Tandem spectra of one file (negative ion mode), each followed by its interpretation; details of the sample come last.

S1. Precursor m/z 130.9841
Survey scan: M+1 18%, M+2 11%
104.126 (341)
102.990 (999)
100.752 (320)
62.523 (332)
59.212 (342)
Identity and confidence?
Likely magnesium adduct ion: MgC2H3O5-. A better scan would help confirm this. Retention 3.5 min. Collision energy 30.

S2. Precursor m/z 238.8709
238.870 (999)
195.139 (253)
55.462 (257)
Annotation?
Likely inorganic or metal-containing ion. A better scan would help confirm this. The spectrum may be mixed. Retention 3.5 min. Collision energy 30.

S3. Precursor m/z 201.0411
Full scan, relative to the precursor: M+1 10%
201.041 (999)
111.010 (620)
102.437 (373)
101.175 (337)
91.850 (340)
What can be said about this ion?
Composition C8H9O6-; not identified further. A better scan would help confirm this. Retention 3.5 min. Collision energy 30.

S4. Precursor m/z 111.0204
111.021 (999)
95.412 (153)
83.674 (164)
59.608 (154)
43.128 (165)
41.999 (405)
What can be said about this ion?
Composition C4H3N2O2-; not identified further. A better scan would help confirm this. Retention 3.5 min. Collision energy 30.

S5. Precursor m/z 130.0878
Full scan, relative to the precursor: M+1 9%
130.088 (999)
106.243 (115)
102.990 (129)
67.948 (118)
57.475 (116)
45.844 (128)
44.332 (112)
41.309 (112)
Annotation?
Composition C6H12NO2-; not identified further. A better scan would help confirm this. Retention 3.5 min. Collision energy 30.

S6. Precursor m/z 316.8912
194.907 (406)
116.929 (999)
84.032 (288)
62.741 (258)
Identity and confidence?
Likely inorganic or metal-containing ion. A better scan would help confirm this. Retention 3.5 min. Collision energy 30.

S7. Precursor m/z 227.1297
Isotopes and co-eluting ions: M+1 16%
209.119 (999) "C12H17O3- (loss of H2O)"
167.420 (331)
129.018 (301)
58.745 (305)
Which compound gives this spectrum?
Ion C12H19O4-, likely [M-H]- of C12H20O4; structure open. Class: Fatty Acyls. A better scan would help confirm this. Retention 3.5 min. Collision energy 30.
Candidates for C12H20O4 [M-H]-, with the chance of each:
4-(2-ethylhexoxy)-4-oxobut-2-enoic acid, CCCCC(CC)COC(=O)C=CC(=O)O 0.46
4-octoxy-4-oxobut-2-enoic acid, CCCCCCCCOC(=O)C=CC(=O)O 0.07
4-(3-methyl-2-propan-2-ylbutoxy)-4-oxobut-2-enoic acid, CC(C)C(COC(=O)C=CC(=O)O)C(C)C 0.04
4-oxo-4-(2,4,4-trimethylpentoxy)but-2-enoic acid, CC(COC(=O)C=CC(=O)O)CC(C)(C)C 0.03
4-oxo-4-(2,3,4-trimethylpentoxy)but-2-enoic acid, CC(C)C(C)C(C)COC(=O)C=CC(=O)O 0.03
none of these 0.37

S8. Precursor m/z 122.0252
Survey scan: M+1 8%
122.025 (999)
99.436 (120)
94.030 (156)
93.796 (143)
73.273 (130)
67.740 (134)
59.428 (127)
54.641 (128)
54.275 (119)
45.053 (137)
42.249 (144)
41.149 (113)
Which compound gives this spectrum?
Composition C6H4NO2-; not identified further. A better scan would help confirm this. Much of the strong signal is not assigned to this ion. Retention 3.5 min. Collision energy 30.

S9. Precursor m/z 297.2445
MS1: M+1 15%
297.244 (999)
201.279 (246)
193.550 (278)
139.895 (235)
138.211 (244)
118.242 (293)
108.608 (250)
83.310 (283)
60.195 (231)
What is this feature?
Ion formula probably C18H33O3-. A better scan would help confirm this. Much of the strong signal is not assigned to this ion. Retention 3.6 min. Collision energy 30.

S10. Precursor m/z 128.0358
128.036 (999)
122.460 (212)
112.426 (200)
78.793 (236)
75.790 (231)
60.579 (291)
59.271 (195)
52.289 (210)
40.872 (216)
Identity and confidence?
Composition C5H6NO3-; not identified further. A better scan would help confirm this. Much of the strong signal is not assigned to this ion. Retention 3.6 min. Collision energy 30.

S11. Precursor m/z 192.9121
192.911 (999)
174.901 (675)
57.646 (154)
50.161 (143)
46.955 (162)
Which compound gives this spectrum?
Likely inorganic or metal-containing ion. A better scan would help confirm this. Retention 3.6 min. Collision energy 30.

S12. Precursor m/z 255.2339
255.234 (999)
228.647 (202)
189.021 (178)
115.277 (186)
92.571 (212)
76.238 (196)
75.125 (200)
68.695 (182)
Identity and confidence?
Ion formula probably C16H31O2-. A better scan would help confirm this. Much of the strong signal is not assigned to this ion. The spectrum may be mixed. Retention 3.6 min. Collision energy 30.

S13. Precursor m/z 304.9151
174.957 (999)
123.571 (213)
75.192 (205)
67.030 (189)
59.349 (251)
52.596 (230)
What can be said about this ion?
Likely inorganic or metal-containing ion. A better scan would help confirm this. Retention 3.6 min. Collision energy 30.

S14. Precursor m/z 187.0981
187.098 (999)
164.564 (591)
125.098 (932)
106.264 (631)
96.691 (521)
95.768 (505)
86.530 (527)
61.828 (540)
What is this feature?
Composition C9H15O4-; not identified further. A better scan would help confirm this. Much of the strong signal is not assigned to this ion. The spectrum may be mixed. Retention 3.6 min. Collision energy 30.

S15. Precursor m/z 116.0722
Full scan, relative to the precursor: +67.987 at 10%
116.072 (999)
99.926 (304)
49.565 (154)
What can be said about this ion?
Composition C5H10NO2-; not identified further. A better scan would help confirm this. Retention 3.6 min. Collision energy 30.

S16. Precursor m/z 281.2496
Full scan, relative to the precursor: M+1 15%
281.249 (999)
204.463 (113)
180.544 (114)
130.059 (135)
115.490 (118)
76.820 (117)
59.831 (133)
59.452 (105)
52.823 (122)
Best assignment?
Composition C18H33O2-; not identified further. A better scan would help confirm this. Retention 3.6 min. Collision energy 30.

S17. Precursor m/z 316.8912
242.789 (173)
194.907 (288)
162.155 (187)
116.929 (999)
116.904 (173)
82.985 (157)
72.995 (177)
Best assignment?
Likely inorganic or metal-containing ion. Retention 3.6 min. Collision energy 30.

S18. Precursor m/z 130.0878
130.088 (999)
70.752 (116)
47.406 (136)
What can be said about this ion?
Composition C6H12NO2-; not identified further. A better scan would help confirm this. Retention 3.6 min. Collision energy 30.

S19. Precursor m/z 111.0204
111.021 (999) "precursor"
51.204 (148)
50.578 (157)
41.999 (358) "CNO- (loss of C3H3NO)"
What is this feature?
Composition C4H3N2O2-; not identified further. A better scan would help confirm this. Retention 3.6 min. Collision energy 30.

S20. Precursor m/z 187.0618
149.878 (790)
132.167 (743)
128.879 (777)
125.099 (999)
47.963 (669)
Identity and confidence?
Ion formula probably C8H11O5-. Much of the strong signal is not assigned to this ion. Retention 3.6 min. Collision energy 30.

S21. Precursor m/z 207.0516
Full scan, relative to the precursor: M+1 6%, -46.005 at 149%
161.046 (999) "C6H9O5- (loss of CH2O2)"
73.030 (637) "C3H5O2-"
62.350 (440)
52.100 (431)
Identity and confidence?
Composition C7H11O7-; not identified further. Retention 3.6 min. Collision energy 30.

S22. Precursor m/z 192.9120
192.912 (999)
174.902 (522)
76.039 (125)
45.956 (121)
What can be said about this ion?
Likely inorganic or metal-containing ion. A better scan would help confirm this. Retention 3.6 min. Collision energy 30.

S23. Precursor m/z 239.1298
195.140 (999) "C12H19O2- (loss of CO2)"
124.903 (219)
58.082 (205)
Annotation?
Ion C13H19O4-, likely [M-H]- of C13H20O4; structure open. The spectrum may be mixed. Retention 3.6 min. Collision energy 30.

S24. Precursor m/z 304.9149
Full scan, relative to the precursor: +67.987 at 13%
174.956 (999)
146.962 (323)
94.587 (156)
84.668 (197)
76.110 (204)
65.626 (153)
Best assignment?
Likely inorganic or metal-containing ion. A better scan would help confirm this. Retention 3.6 min. Collision energy 30.

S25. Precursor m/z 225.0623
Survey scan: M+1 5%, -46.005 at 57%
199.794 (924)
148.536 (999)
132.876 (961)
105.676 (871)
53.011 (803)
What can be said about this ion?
Ion formula probably C7H13O8-. Much of the strong signal is not assigned to this ion. Retention 3.6 min. Collision energy 30.

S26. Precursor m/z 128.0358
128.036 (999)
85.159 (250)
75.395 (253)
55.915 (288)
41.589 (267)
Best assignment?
Ion formula probably C5H6NO3-. A better scan would help confirm this. Much of the strong signal is not assigned to this ion. Retention 3.6 min. Collision energy 30.

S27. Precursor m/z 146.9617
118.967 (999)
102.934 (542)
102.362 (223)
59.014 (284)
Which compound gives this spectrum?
Likely inorganic or metal-containing ion. A better scan would help confirm this. Retention 3.7 min. Collision energy 30.

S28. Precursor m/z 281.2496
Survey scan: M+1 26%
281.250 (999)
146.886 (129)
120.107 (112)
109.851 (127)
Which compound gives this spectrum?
Composition C18H33O2-; not identified further. Possibly formed in the source. Retention 3.7 min. Collision energy 30.

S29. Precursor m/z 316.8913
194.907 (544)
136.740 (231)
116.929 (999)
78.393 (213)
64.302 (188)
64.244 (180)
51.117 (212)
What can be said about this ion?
Likely inorganic or metal-containing ion. Retention 3.7 min. Collision energy 30.

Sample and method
Instrument: Thermo Orbitrap Exploris 120
Sample: strain: isolate BR2; method: negative ion mode; material: sterilized milk culture; treatment: thermophilic isolate inoculated, 55 C for 48 hours; group: thermophile; chromatography: Reversed phase; ACQUITY UPLC HSS T3 (150 x 2.1mm,1.8um)
Title: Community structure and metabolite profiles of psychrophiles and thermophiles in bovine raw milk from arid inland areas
